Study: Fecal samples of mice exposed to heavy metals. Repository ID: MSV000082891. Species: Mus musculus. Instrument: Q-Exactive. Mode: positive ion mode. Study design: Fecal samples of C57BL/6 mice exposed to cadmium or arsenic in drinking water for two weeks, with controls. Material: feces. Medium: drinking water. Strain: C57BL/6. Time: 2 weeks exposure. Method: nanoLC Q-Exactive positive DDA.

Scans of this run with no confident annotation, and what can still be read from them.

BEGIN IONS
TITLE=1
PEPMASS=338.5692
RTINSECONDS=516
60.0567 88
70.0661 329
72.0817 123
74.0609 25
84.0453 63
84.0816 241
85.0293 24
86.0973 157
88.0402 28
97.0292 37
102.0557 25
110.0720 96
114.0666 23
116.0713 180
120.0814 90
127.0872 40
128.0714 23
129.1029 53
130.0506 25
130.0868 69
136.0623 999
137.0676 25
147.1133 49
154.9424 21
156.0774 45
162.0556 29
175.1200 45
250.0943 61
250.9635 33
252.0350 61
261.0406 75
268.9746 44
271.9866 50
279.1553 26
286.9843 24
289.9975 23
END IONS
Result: Small ions: 129.1029 C6H13N2O+, 120.0814 C8H10N+, 116.0713 C5H10NO2+, 110.0720 C5H8N3+, 86.0973 C5H12N+, 84.0816 C5H10N+, 84.0453 C4H6NO+, 72.0817 C4H10N+, 70.0661 C4H8N+. Often a marker: 86.0973 (leucine or isoleucine immonium), 84.0816 (lysine or pipecolate immonium), 70.0661 (proline immonium); isomers are possible.

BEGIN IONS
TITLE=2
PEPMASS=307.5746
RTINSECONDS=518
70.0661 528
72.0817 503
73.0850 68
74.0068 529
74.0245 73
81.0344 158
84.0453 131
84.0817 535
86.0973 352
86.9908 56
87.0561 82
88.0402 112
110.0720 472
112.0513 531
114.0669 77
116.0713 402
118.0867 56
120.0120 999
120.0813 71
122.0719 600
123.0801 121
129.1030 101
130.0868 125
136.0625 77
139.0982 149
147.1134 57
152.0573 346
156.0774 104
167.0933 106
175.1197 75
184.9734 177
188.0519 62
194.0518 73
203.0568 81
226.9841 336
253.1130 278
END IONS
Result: Small ions: 88.0402 C3H6NO2+, 87.0561 C3H7N2O+, 86.0973 C5H12N+, 84.0817 C5H10N+, 84.0453 C4H6NO+, 81.0344 C5H5O+, 74.0245 C2H4NO2+, 72.0817 C4H10N+, 70.0661 C4H8N+. Often a marker: 86.0973 (leucine or isoleucine immonium), 84.0817 (lysine or pipecolate immonium), 70.0661 (proline immonium); isomers are possible.

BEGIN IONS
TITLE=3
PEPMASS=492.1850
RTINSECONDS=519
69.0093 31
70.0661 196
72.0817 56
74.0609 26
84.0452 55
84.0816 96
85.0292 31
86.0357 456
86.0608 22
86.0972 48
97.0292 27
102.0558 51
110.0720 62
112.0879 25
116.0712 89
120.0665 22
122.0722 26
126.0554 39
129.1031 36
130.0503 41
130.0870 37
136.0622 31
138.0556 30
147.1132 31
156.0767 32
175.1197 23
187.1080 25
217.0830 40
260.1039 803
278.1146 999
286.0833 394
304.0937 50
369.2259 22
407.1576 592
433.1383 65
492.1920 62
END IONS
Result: Small ions: 116.0712 C5H10NO2+, 110.0720 C5H8N3+, 102.0558 C4H8NO2+, 84.0816 C5H10N+, 84.0452 C4H6NO+, 72.0817 C4H10N+, 70.0661 C4H8N+. Often a marker: 70.0661 (proline immonium); isomers are possible.

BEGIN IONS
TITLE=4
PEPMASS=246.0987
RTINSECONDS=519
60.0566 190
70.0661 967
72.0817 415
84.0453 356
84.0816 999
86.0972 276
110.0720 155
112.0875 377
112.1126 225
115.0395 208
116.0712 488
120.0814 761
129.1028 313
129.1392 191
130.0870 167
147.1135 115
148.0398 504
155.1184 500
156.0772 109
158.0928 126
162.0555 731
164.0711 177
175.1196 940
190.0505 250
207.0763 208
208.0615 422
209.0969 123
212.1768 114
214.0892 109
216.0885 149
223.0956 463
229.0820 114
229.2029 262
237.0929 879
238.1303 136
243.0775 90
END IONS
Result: Losses from the precursor: CH2O to 216.0885, C6H10O5 to 84.0453, C6H8O6 to 70.0661. Small ions: 130.0870 C6H12NO2+, 116.0712 C5H10NO2+, 115.0395 C5H7O3+, 112.1126 C7H14N+, 112.0875 C5H10N3+, 110.0720 C5H8N3+, 86.0972 C5H12N+, 84.0816 C5H10N+, 84.0453 C4H6NO+, 72.0817 C4H10N+, 70.0661 C4H8N+. Often a marker: 110.0720 (histidine immonium), 86.0972 (leucine or isoleucine immonium), 84.0816 (lysine or pipecolate immonium); isomers are possible.

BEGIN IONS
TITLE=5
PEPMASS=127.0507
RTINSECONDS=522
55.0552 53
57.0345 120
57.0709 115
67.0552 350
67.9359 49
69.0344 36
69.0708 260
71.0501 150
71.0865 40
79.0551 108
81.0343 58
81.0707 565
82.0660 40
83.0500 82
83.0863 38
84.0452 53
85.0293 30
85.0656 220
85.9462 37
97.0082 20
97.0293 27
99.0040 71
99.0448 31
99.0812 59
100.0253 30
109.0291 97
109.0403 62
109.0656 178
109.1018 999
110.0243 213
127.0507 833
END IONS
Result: Ion C5H7N2O2+, likely [M+H]+ of C5H6N2O2; structure open. Some main peaks are unassigned, so the spectrum may be mixed.

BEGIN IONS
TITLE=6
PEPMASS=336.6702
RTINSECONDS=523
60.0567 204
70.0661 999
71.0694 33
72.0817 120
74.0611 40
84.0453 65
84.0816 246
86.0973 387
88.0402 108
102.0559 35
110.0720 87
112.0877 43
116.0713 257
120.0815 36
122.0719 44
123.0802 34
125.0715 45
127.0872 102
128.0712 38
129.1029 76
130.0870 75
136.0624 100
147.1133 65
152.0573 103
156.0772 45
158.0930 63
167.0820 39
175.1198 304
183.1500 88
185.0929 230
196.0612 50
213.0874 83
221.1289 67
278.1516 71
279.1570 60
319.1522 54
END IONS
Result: Small ions: 136.0624 C5H6N5+, 130.0870 C6H12NO2+, 129.1029 C6H13N2O+, 127.0872 C6H11N2O+, 116.0713 C5H10NO2+, 110.0720 C5H8N3+, 88.0402 C3H6NO2+, 86.0973 C5H12N+, 84.0816 C5H10N+, 84.0453 C4H6NO+, 72.0817 C4H10N+, 70.0661 C4H8N+. Often a marker: 86.0973 (leucine or isoleucine immonium), 84.0816 (lysine or pipecolate immonium), 70.0661 (proline immonium); isomers are possible.

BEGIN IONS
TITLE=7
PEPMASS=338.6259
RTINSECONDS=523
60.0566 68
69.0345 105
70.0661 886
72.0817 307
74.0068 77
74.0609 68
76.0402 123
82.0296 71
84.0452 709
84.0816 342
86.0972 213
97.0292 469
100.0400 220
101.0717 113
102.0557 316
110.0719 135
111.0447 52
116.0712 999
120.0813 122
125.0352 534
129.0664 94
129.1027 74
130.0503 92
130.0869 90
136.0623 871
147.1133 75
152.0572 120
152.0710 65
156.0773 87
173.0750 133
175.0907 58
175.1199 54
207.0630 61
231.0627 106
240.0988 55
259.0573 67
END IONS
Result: Small ions: 130.0869 C6H12NO2+, 130.0503 C5H8NO3+, 129.0664 C5H9N2O2+, 125.0352 C5H5N2O2+, 120.0813 C8H10N+, 116.0712 C5H10NO2+, 111.0447 C6H7O2+, 110.0719 C5H8N3+, 102.0557 C4H8NO2+, 101.0717 C4H9N2O+, 100.0400 C4H6NO2+, 97.0292 C5H5O2+, 86.0972 C5H12N+, 84.0816 C5H10N+, 84.0452 C4H6NO+, 82.0296 C4H4NO+, 76.0402 C2H6NO2+, 74.0609 C3H8NO+, 72.0817 C4H10N+, 70.0661 C4H8N+, 69.0345 C4H5O+. Often a marker: 86.0972 (leucine or isoleucine immonium), 84.0816 (lysine or pipecolate immonium), 84.0452 (glutamate or glutamine fragment); isomers are possible.

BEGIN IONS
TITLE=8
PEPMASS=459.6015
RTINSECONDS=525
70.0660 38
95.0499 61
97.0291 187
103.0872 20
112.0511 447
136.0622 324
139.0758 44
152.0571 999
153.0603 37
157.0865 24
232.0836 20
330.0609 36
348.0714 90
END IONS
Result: Small ions: 112.0511 C4H6N3O+, 97.0291 C5H5O2+, 95.0499 C6H7O+.

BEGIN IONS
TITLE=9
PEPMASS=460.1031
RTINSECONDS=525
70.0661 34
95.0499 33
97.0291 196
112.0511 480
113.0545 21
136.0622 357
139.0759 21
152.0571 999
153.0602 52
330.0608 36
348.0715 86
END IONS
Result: Small ions: 112.0511 C4H6N3O+, 97.0291 C5H5O2+.

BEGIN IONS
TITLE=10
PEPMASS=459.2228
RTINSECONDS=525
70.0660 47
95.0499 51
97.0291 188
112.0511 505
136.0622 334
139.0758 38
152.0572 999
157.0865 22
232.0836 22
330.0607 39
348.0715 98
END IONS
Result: Small ions: 112.0511 C4H6N3O+, 97.0291 C5H5O2+, 95.0499 C6H7O+.

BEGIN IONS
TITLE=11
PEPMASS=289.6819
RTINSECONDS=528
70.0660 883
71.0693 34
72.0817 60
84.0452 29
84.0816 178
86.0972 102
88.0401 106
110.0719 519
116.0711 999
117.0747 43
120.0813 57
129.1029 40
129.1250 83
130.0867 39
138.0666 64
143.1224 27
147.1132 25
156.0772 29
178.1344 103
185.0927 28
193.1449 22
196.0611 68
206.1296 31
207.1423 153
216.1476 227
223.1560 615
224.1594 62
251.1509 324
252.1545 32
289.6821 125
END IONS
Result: Small ions: 88.0401 C3H6NO2+, 86.0972 C5H12N+, 84.0816 C5H10N+, 72.0817 C4H10N+, 70.0660 C4H8N+. Often a marker: 84.0816 (lysine or pipecolate immonium), 70.0660 (proline immonium); isomers are possible.

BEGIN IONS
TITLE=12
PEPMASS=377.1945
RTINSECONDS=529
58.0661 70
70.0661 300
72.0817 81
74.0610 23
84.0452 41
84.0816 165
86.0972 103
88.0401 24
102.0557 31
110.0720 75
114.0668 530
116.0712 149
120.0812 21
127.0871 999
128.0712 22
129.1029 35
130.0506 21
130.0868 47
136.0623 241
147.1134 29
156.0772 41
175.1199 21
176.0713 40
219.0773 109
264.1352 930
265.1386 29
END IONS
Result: Formula candidates: C17H25N6O4+ (98% of fragment height). Small ions: 116.0712 C5H10NO2+, 114.0668 C4H8N3O+, 110.0720 C5H8N3+, 86.0972 C5H12N+, 84.0816 C5H10N+, 72.0817 C4H10N+, 70.0661 C4H8N+, 58.0661 C3H8N+. Often a marker: 84.0816 (lysine or pipecolate immonium), 70.0661 (proline immonium); isomers are possible.

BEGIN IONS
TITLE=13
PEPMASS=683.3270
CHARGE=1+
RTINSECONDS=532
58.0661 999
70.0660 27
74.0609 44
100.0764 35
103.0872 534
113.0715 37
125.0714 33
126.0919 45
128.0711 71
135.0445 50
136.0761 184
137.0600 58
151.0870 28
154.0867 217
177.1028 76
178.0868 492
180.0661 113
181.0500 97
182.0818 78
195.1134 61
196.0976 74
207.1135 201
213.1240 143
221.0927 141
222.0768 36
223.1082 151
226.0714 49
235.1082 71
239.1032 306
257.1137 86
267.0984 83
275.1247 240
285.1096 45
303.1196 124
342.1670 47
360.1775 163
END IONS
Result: Small ions: 103.0872 C4H11N2O+, 58.0661 C3H8N+.

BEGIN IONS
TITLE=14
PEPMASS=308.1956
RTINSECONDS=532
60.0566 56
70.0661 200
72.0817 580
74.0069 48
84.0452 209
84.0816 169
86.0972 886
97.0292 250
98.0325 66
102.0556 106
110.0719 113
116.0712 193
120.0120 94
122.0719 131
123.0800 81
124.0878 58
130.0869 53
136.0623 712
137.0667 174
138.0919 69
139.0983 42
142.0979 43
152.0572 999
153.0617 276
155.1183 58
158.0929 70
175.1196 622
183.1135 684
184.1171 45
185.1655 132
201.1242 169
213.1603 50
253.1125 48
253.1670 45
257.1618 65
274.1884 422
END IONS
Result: Small ions: 158.0929 C6H12N3O2+, 130.0869 C6H12NO2+, 124.0878 C6H10N3+, 122.0719 C6H8N3+, 116.0712 C5H10NO2+, 110.0719 C5H8N3+, 102.0556 C4H8NO2+, 97.0292 C5H5O2+, 86.0972 C5H12N+, 84.0816 C5H10N+, 84.0452 C4H6NO+, 72.0817 C4H10N+, 70.0661 C4H8N+. Often a marker: 86.0972 (leucine or isoleucine immonium), 84.0816 (lysine or pipecolate immonium), 84.0452 (glutamate or glutamine fragment); isomers are possible.

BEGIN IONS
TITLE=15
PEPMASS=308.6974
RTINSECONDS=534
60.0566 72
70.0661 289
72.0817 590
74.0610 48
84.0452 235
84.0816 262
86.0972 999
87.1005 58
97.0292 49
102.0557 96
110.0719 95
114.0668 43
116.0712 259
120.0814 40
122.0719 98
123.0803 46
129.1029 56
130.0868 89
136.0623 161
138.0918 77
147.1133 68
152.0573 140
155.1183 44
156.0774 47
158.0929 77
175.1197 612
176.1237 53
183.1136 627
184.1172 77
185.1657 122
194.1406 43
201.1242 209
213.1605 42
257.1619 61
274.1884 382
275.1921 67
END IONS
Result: Small ions: 102.0557 C4H8NO2+, 86.0972 C5H12N+, 84.0816 C5H10N+, 84.0452 C4H6NO+, 72.0817 C4H10N+, 70.0661 C4H8N+. Often a marker: 86.0972 (leucine or isoleucine immonium), 84.0816 (lysine or pipecolate immonium), 84.0452 (glutamate or glutamine fragment); isomers are possible.

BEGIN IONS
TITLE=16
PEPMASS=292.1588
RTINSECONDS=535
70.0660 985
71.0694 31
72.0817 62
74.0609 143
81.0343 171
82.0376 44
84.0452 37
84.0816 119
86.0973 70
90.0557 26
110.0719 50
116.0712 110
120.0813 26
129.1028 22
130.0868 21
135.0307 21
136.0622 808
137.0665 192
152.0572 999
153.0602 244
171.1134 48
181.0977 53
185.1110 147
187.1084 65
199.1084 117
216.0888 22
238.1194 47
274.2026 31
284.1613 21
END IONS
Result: Small ions: 116.0712 C5H10NO2+, 86.0973 C5H12N+, 84.0816 C5H10N+, 81.0343 C5H5O+, 74.0609 C3H8NO+, 72.0817 C4H10N+, 70.0660 C4H8N+. Often a marker: 70.0660 (proline immonium); isomers are possible.
